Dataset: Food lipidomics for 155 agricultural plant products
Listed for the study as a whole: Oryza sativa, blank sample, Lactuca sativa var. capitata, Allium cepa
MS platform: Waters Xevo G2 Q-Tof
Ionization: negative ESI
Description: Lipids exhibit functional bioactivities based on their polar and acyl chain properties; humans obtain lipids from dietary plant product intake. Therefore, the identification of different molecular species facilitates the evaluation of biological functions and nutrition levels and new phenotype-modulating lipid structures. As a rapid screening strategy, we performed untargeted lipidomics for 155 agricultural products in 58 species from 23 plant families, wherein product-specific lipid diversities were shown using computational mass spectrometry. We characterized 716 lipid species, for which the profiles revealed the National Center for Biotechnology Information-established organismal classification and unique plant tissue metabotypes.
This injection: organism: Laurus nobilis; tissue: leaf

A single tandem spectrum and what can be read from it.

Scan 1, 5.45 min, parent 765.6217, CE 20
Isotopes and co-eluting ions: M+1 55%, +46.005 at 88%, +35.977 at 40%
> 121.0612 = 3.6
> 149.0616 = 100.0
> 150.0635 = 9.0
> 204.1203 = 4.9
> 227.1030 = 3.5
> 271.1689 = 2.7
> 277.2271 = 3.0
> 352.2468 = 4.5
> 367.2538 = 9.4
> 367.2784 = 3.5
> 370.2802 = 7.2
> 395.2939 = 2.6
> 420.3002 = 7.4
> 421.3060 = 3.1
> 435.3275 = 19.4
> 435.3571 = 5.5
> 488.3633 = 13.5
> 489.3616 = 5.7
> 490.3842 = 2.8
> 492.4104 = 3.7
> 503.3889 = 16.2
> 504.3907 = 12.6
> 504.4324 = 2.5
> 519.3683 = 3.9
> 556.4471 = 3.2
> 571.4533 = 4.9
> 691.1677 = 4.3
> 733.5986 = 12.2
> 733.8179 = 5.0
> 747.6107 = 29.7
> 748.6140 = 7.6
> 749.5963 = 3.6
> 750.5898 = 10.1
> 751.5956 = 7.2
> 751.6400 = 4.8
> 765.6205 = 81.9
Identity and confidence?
Precursor loses H2O to 747.6107, CH4O to 733.5986. No formula scored well. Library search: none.
